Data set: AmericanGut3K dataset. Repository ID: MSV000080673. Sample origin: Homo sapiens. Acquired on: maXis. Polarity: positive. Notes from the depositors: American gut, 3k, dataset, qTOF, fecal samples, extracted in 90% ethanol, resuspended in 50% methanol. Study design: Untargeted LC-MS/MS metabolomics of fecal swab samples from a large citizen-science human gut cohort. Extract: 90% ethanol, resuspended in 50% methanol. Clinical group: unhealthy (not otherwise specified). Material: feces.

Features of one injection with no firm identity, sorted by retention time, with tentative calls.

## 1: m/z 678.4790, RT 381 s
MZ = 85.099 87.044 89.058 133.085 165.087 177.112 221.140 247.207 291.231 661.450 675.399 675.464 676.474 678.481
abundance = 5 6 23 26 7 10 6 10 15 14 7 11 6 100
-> Ion formula probably C35H68NO11+. This scan alone may not settle the call.

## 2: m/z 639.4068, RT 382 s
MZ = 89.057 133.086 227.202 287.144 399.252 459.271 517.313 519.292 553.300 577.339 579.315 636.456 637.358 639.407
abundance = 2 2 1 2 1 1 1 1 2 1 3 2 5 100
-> Ion formula probably C33H60NaO10+.

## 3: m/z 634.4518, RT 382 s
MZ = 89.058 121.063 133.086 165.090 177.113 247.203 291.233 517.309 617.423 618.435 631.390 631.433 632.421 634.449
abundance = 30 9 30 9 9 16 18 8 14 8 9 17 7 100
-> The ion is C33H64NO10+.

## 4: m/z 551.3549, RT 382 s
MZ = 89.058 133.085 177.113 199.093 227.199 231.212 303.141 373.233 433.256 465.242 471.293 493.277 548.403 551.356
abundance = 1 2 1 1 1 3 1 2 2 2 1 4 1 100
label = - - - [C8H16NaO4+] [C14H27O2+] [C17H27+] - [C21H34NaO4+] [C23H38NaO6+] [C23H38NaO8+ (C6H14 lost)] - [C25H42NaO8+ (C4H10 lost)] - [C29H52NaO8+ precursor]
-> Ion C29H52NaO8+, likely [M+Na]+ of C29H52O8; structure open. Another ion of the same compound would help confirm this. Estimated probability 0.85.

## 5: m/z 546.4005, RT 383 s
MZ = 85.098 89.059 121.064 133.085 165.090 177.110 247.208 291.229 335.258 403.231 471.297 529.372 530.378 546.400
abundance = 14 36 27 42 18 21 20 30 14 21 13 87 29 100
label = - - [C8H9O+] - [C10H13O2+] - - - - [C20H35O8+] - [C29H53O8+ (NH3 lost)] - [C29H56NO8+ precursor]
-> Tentatively CCCCCCCCCc1ccc(OCCOCCOCCOCCOCCOCCOCCO)cc1 or a related isomer (C29H52O8, [M+NH4]+). Estimated probability 0.52.
Candidates for C29H52O8 [M+NH4]+, with the chance of each: CCCCCCC(C)(C)c1ccc(OCCOCCOCCOCCOCCOCCOCCO)cc1 0.21; CCCCCCCCCc1ccc(OCCOCCOCCOCCOCCOCCOCCO)cc1 0.12; something else 0.67

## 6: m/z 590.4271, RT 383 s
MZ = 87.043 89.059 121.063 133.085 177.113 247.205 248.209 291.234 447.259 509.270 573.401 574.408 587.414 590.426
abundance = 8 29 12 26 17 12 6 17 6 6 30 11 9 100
label = - - - - - [C17H27O+] - - [C22H39O9+] - [C31H57O9+ (NH3 lost)] - - [C31H60NO9+ precursor]
-> Tentatively CCCCCCCCCc1ccc(OCCOCCOCCOCCOCCOCCOCCOCCO)cc1 or a related isomer (C31H56O9, [M+NH4]+). This scan alone may not settle the call. Estimated probability 0.50.
Candidates for C31H56O9 [M+NH4]+, with the chance of each: CCCCCCCCCc1ccc(OCCOCCOCCOCCOCCOCCOCCOCCO)cc1 0.38; CCCCCCC(C)(C)c1ccc(OCCOCCOCCOCCOCCOCCOCCOCCO)cc1 0.18; CCCCCCCCCc1ccccc1OCCOCCOCCOCCOCCOCCOCCOCCO 0.04; CCC(C)CCC(CC)c1ccc(OCCOCCOCCOCCOCCOCCOCCOCCO)cc1 0.03; something else 0.37

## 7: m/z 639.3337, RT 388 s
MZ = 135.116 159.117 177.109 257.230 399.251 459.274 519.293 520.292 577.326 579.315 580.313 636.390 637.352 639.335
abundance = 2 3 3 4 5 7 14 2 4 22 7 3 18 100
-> Ion formula probably C31H52NaO12+. This scan alone may not settle the call.

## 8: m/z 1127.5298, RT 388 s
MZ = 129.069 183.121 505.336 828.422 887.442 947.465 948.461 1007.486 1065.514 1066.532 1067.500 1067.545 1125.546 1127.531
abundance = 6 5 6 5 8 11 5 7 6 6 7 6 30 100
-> Losses from the precursor: C6H12O6 to 947.465. Small ions: 129.069 C10H9+.
